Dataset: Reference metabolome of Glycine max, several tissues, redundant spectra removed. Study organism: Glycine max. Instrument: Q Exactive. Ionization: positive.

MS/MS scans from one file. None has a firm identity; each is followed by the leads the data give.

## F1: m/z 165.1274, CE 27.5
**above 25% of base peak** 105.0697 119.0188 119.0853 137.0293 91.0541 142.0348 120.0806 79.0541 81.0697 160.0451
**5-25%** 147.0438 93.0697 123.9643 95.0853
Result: Losses from the precursor: C2H6O to 119.0853. Small ions: 120.0806 C8H10N+, 119.0853 C9H11+, 105.0697 C8H9+, 95.0853 C7H11+, 93.0697 C7H9+, 91.0541 C7H7+, 81.0697 C6H9+, 79.0541 C6H7+. Commonly read as 120.0806 (phenylalanine immonium), 91.0541 (benzyl or tropylium), though other structures fit.

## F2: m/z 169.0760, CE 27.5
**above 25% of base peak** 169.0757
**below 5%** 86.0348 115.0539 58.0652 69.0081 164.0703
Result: Best ion formula, uncertain: C11H9N2+.

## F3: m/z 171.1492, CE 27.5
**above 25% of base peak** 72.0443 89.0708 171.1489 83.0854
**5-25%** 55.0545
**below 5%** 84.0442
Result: Likely formula C9H18N2O ([M+H]+, ion C9H19N2O+). Estimated probability 0.90.
Fragment ions: m/z 55.0545 C4H7+ | m/z 72.0443 C3H6NO+ loss of C6H13N | m/z 83.0854 C6H11+ loss of C3H8N2O | m/z 89.0708 C3H9N2O+ loss of C6H10 | m/z 171.1489 precursor
Candidates for C9H18N2O [M+H]+, with the chance of each: 3-Cyclohexyl-1,1-dimethylurea, CN(C)C(=O)NC1CCCCC1, p=0.28 | not listed, p=0.72

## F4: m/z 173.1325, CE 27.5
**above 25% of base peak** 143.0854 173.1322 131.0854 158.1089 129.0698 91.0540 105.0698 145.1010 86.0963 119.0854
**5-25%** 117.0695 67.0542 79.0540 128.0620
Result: Losses from the precursor: C2H4 to 145.1010, C3H6 to 131.0854, C4H8 to 117.0695, C5H8 to 105.0698. Small ions: 145.1010 C11H13+, 143.0854 C11H11+, 131.0854 C10H11+, 129.0698 C10H9+, 119.0854 C9H11+, 117.0695 C9H9+, 105.0698 C8H9+, 91.0540 C7H7+, 79.0540 C6H7+, 67.0542 C5H7+. Commonly read as 91.0540 (benzyl or tropylium), though other structures fit.

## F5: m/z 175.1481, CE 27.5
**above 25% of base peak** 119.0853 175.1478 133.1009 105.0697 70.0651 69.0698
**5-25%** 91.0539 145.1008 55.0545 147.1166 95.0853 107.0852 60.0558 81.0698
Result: Losses from the precursor: C2H4 to 147.1166, C3H6 to 133.1009, C4H8 to 119.0853. Small ions: 147.1166 C11H15+, 145.1008 C11H13+, 133.1009 C10H13+, 119.0853 C9H11+, 107.0852 C8H11+, 105.0697 C8H9+, 95.0853 C7H11+, 91.0539 C7H7+, 81.0698 C6H9+, 69.0698 C5H9+, 55.0545 C4H7+. Commonly read as 91.0539 (benzyl or tropylium), though other structures fit.

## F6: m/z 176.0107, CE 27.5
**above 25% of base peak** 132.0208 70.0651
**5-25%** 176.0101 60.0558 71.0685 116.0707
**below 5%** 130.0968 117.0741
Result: Losses from the precursor: CO2 to 132.0208.

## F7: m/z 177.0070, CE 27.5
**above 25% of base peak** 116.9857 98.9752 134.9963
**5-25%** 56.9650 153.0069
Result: Likely calcium adduct ion: CaC4H9O5+. Estimated probability 0.76.

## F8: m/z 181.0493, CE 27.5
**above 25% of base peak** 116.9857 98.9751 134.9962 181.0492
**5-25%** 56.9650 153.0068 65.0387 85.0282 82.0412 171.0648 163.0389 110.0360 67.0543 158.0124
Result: Ion formula C9H9O4+; adduct and structure open. Some main peaks are unassigned, so the spectrum may be mixed.

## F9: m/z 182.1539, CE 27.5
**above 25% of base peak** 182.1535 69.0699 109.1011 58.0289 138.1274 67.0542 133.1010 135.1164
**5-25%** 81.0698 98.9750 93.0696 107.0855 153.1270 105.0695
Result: Likely formula C11H19NO ([M+H]+, ion C11H20NO+). Estimated probability 0.83.
Fragment ions: m/z 58.0289 C2H4NO+ | m/z 67.0542 C5H7+ | m/z 69.0699 C5H9+ | m/z 81.0698 C6H9+ | m/z 93.0696 C7H9+ loss of C4H11NO | m/z 105.0695 C8H9+ loss of C3H11NO | m/z 107.0855 C8H11+ loss of C3H9NO | m/z 109.1011 C8H13+ loss of C3H7NO | m/z 133.1010 C10H13+ loss of CH7NO | m/z 135.1164 C10H15+ loss of CH5NO | m/z 138.1274 C9H16N+ loss of C2H4O | m/z 153.1270 C10H17O+ loss of CH3N | m/z 182.1535 precursor

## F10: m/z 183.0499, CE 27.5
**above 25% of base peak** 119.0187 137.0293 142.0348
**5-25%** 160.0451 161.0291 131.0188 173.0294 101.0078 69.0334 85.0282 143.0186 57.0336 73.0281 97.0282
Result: Small ions: 73.0281 C3H5O2+.

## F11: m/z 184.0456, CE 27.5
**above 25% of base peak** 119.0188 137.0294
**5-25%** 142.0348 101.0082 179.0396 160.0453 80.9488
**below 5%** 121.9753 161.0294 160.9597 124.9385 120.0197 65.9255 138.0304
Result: Likely magnesium adduct ion: MgC6H10NO4+. Estimated probability 0.63.

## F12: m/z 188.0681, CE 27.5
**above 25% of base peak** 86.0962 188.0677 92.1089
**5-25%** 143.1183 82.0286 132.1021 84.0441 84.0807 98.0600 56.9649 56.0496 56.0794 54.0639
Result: Small ions: 98.0600 C5H8NO+, 84.0807 C5H10N+, 84.0441 C4H6NO+, 82.0286 C4H4NO+, 56.0496 C3H6N+. Commonly read as 84.0807 (lysine or pipecolate immonium), 84.0441 (glutamate or glutamine fragment), though other structures fit.

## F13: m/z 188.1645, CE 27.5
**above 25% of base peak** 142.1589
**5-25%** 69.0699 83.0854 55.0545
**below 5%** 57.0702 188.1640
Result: [M+H]+ of C10H21NO2; best candidate, uncertain: 2-Aminodecanoic acid, CCCCCCCCC(N)C(=O)O. Estimated probability 0.68.
Fragment ions: m/z 55.0545 C4H7+ | m/z 69.0699 C5H9+ | m/z 83.0854 C6H11+ | m/z 142.1589 C9H20N+ loss of CH2O2 | m/z 188.1640 precursor
Candidates for C10H21NO2 [M+H]+, with the chance of each: 2-Aminodecanoic acid, CCCCCCCCC(N)C(=O)O, p=0.68 | 2-amino-8-methylnonanoic acid, CC(C)CCCCCC(N)C(=O)O, p=0.03 | not listed, p=0.29

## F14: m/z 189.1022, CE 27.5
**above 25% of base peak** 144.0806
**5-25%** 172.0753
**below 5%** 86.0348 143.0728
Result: [M+H]+ of C11H12N2O; best candidate, uncertain: N-[2-(1H-indol-3-yl)ethyl]formamide, O=CNCCc1c[nH]c2ccccc12. Likely class: Indoles and derivatives. Estimated probability 0.52.
Fragment ions: m/z 144.0806 C10H10N+ loss of CH3NO | m/z 172.0753 C11H10NO+ loss of NH3
Candidates for C11H12N2O [M+H]+, with the chance of each: N-[2-(1H-indol-3-yl)ethyl]formamide, O=CNCCc1c[nH]c2ccccc12, p=0.52 | N-[1-(1H-indol-3-yl)ethyl]formamide, CC(NC=O)c1c[nH]c2ccccc12, p=0.06 | not listed, p=0.42

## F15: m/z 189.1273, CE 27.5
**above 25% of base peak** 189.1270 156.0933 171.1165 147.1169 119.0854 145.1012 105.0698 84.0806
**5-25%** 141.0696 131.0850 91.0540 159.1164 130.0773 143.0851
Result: Losses from the precursor: H2O to 171.1165, CH2O to 159.1164, C2H2O to 147.1169, C2H6O to 143.0851. Small ions: 171.1165 C13H15+, 159.1164 C12H15+, 147.1169 C11H15+, 145.1012 C11H13+, 143.0851 C11H11+, 131.0850 C10H11+, 119.0854 C9H11+, 105.0698 C8H9+, 91.0540 C7H7+. Commonly read as 91.0540 (benzyl or tropylium), though other structures fit.

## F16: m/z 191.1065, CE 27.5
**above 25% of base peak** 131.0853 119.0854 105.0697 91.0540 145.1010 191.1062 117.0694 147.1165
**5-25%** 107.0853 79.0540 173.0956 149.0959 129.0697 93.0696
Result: Likely CCC=Cc1oc(O)c2c1CCC=C2 (C12H14O2, [M+H]+). Estimated probability 0.72.
Fragment ions: m/z 79.0540 C6H7+ | m/z 91.0540 C7H7+ | m/z 93.0696 C7H9+ loss of C5H6O2 | m/z 105.0697 C8H9+ loss of C4H6O2 | m/z 107.0853 C8H11+ loss of C4H4O2 | m/z 117.0694 C9H9+ loss of C3H6O2 | m/z 119.0854 C9H11+ loss of C3H4O2 | m/z 129.0697 C10H9+ loss of C2H6O2 | m/z 131.0853 C10H11+ loss of C2H4O2 | m/z 145.1010 C11H13+ loss of CH2O2 | m/z 147.1165 C11H15+ loss of CO2 | m/z 149.0959 C10H13O+ loss of C2H2O | m/z 173.0956 C12H13O+ loss of H2O | m/z 191.1062 precursor
Candidates for C12H14O2 [M+H]+, with the chance of each: CCC=Cc1oc(O)c2c1CCC=C2, p=0.72 | not listed, p=0.28

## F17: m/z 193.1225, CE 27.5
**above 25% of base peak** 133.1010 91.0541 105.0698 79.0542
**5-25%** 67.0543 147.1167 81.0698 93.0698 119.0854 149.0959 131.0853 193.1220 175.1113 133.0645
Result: Likely Jasmonic acid, CCC=CCC1C(=O)CCC1CC(=O)O or a close isomer (C12H18O3, [M+H-H2O]+). Estimated probability 0.78.
Fragment ions: m/z 67.0543 C5H7+ | m/z 79.0542 C6H7+ | m/z 81.0698 C6H9+ | m/z 91.0541 C7H7+ | m/z 93.0698 C7H9+ | m/z 105.0698 C8H9+ loss of C4H8O2 | m/z 119.0854 C9H11+ loss of C3H6O2 | m/z 131.0853 C10H11+ loss of C2H6O2 | m/z 133.0645 C9H9O+ loss of C3H8O | m/z 133.1010 C10H13+ loss of C2H4O2 | m/z 147.1167 C11H15+ loss of CH2O2 | m/z 149.0959 C10H13O+ loss of C2H4O | m/z 175.1113 C12H15O+ loss of H2O | m/z 193.1220 precursor
Candidates for C12H18O3 [M+H-H2O]+, with the chance of each: Jasmonic acid, CCC=CCC1C(=O)CCC1CC(=O)O, p=0.45 | not listed, p=0.55

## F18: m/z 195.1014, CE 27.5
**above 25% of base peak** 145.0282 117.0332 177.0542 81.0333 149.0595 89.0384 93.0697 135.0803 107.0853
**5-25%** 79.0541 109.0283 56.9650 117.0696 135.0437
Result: Ion formula C11H15O3+; adduct and structure open. Estimated probability 0.98.
Fragment ions: m/z 79.0541 C6H7+ | m/z 81.0333 C5H5O+ | m/z 89.0384 C7H5+ | m/z 93.0697 C7H9+ | m/z 107.0853 C8H11+ loss of C3H4O3 | m/z 109.0283 C6H5O2+ loss of C5H10O | m/z 117.0332 C8H5O+ loss of C3H10O2 | m/z 117.0696 C9H9+ loss of C2H6O3 | m/z 135.0437 C8H7O2+ loss of C3H8O | m/z 135.0803 C9H11O+ loss of C2H4O2 | m/z 149.0595 C9H9O2+ loss of C2H6O

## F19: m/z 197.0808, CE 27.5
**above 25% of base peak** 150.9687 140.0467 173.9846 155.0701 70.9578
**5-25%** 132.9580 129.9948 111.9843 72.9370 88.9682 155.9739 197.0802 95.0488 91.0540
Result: Likely formula C10H12O4 ([M+H]+, ion C10H13O4+). Some main peaks are unassigned, so the spectrum may be mixed.

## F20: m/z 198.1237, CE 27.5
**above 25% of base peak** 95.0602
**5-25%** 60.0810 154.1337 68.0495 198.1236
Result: Likely Hercynine, C[N+](C)(C)C(Cc1cnc[nH]1)C(=O)[O-] (C9H15N3O2, [M+H]+). Likely class: Carboxylic acids and derivatives. Estimated probability 0.71.
Fragment ions: m/z 60.0810 C3H10N+ protonated trimethylamine | m/z 68.0495 C4H6N+ | m/z 95.0602 C5H7N2+ | m/z 154.1337 C8H16N3+ loss of CO2 | m/z 198.1236 precursor
Candidates for C9H15N3O2 [M+H]+, with the chance of each: Hercynine, C[N+](C)(C)C(Cc1cnc[nH]1)C(=O)[O-], p=0.71 | not listed, p=0.29

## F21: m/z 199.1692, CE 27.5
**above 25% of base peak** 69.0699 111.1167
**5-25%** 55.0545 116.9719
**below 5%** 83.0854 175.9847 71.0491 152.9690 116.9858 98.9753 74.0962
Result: Likely formula C12H22O2 ([M+H]+, ion C12H23O2+). Estimated probability 0.86.
Fragment ions: m/z 55.0545 C4H7+ | m/z 69.0699 C5H9+ | m/z 83.0854 C6H11+ | m/z 111.1167 C8H15+ loss of C4H8O2

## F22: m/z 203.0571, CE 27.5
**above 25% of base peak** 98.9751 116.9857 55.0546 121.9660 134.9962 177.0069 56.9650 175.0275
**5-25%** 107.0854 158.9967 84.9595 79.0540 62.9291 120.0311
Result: Small ions: 79.0540 C6H7+, 55.0546 C4H7+.

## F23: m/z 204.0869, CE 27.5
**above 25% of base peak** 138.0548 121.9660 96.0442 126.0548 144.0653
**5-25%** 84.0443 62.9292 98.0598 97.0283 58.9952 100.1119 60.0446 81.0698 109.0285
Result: Tentatively N-acetylglucosamine, CC(=O)NC1C(O)OC(CO)C(O)C1O or a related isomer (C8H15NO6, [M+H-H2O]+). Estimated probability 0.69.
Fragment ions: m/z 60.0446 C2H6NO+ | m/z 81.0698 C6H9+ | m/z 84.0443 C4H6NO+ | m/z 96.0442 C5H6NO+ | m/z 97.0283 C5H5O2+ | m/z 98.0598 C5H8NO+ | m/z 109.0285 C6H5O2+ loss of C2H9NO3 | m/z 126.0548 C6H8NO2+ loss of C2H6O3 | m/z 138.0548 C7H8NO2+ loss of CH6O3 | m/z 144.0653 C6H10NO3+ loss of C2H4O2
Candidates, with the chance of each: N-acetylglucosamine, CC(=O)NC1C(O)OC(CO)C(O)C1O as [M+H-H2O]+, p=0.27 | N-Acetyl-D-Mannosamine, CC(=O)NC(C=O)C(O)C(O)C(O)CO as [M+H-H2O]+, p=0.12 | CC(=O)NC1C2OCC(O2)C(O)C1O as [M+H]+, p=0.10 | CC(=O)NC1C(O)C(O)OC(CO)C1O as [M+H-H2O]+, p=0.04 | not listed, p=0.47

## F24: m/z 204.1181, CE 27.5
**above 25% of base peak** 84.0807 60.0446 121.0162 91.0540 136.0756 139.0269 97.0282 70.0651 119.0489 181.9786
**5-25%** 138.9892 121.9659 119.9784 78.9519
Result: Small ions: 84.0807 C5H10N+, 70.0651 C4H8N+, 60.0446 C2H6NO+. Commonly read as 84.0807 (lysine or pipecolate immonium), 70.0651 (proline immonium), though other structures fit.

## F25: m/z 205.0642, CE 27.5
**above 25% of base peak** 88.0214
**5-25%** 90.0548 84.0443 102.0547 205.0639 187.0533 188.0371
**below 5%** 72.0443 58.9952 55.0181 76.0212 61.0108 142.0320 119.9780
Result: Likely 2-(1,3-thiazolidine-4-carbonylamino)propanoic acid, CC(NC(=O)C1CSCN1)C(=O)O or a close isomer (C7H12N2O3S, [M+H]+). Estimated probability 0.70.
Fragment ions: m/z 84.0443 C4H6NO+ | m/z 88.0214 C3H6NS+ | m/z 90.0548 C3H8NO2+ | m/z 102.0547 C4H8NO2+ | m/z 187.0533 C7H11N2O2S+ loss of H2O | m/z 188.0371 C7H10NO3S+ loss of NH3 | m/z 205.0639 precursor
Candidates for C7H12N2O3S [M+H]+, with the chance of each: 2-(1,3-thiazolidine-4-carbonylamino)propanoic acid, CC(NC(=O)C1CSCN1)C(=O)O, p=0.70 | not listed, p=0.30

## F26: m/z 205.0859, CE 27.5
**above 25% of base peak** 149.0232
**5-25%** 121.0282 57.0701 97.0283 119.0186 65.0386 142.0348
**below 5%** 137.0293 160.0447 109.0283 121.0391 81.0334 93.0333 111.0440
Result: [M+H-H2O]+ of C12H14O4; best candidate, uncertain: Monobutyl phthalate, CCCCOC(=O)c1ccccc1C(=O)O. Estimated probability 0.63.
Fragment ions: m/z 57.0701 C4H9+ | m/z 65.0386 C5H5+ | m/z 97.0283 C5H5O2+ | m/z 121.0282 C7H5O2+ loss of C5H8O | m/z 149.0232 C8H5O3+ loss of C4H8
Candidates for C12H14O4 [M+H-H2O]+, with the chance of each: Monobutyl phthalate, CCCCOC(=O)c1ccccc1C(=O)O, p=0.63 | Diethyl phthalate, CCOC(=O)c1ccccc1C(=O)OCC, p=0.06 | 2-methylpropyl 2-formyloxybenzoate, CC(C)COC(=O)c1ccccc1OC=O, p=0.03 | not listed, p=0.28

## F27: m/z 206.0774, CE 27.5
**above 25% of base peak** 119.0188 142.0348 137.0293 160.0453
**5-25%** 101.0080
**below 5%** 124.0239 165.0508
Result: Likely magnesium adduct ion: MgC8H12N3O2+. Estimated probability 0.63.

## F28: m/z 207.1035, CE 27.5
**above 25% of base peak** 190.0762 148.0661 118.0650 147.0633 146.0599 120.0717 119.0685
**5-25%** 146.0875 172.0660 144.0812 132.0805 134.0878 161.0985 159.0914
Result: Losses from the precursor: NH3 to 190.0762, H2O + NH3 to 172.0660. Small ions: 144.0812 C10H10N+, 132.0805 C9H10N+.

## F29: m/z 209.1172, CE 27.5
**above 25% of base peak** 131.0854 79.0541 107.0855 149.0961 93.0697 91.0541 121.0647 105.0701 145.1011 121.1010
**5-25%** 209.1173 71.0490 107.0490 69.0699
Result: Tentatively 12-hydroxyjasmonic acid, O=C(O)CC1CCC(=O)C1CC=CCCO or a related isomer (C12H18O4, [M+H-H2O]+). Estimated probability 0.64.
Fragment ions: m/z 69.0699 C5H9+ | m/z 71.0490 C4H7O+ | m/z 79.0541 C6H7+ | m/z 91.0541 C7H7+ | m/z 93.0697 C7H9+ | m/z 105.0701 C8H9+ | m/z 107.0490 C7H7O+ | m/z 107.0855 C8H11+ | m/z 121.0647 C8H9O+ loss of C4H8O2 | m/z 121.1010 C9H13+ loss of C3H4O3 | m/z 131.0854 C10H11+ loss of C2H6O3 | m/z 145.1011 C11H13+ loss of CH2O2 + H2O | m/z 149.0961 C10H13O+ loss of C2H4O2 | m/z 209.1173 precursor
Candidates for C12H18O4 [M+H-H2O]+, with the chance of each: 12-hydroxyjasmonic acid, O=C(O)CC1CCC(=O)C1CC=CCCO, p=0.23 | 4'-hydroxyjasmonic acid, CC(O)C=CCC1C(=O)CCC1CC(=O)O, p=0.06 | not listed, p=0.71
